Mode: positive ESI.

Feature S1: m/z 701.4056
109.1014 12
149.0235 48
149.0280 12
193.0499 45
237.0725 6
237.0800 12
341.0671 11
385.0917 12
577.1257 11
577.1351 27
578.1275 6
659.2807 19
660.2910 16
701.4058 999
Tentative composition C42H63KO4P+. Another ion of the same compound would help confirm this. Observed at 1.3 min. CE 15.

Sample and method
Acquired on: Waters SYNAPT G2-S
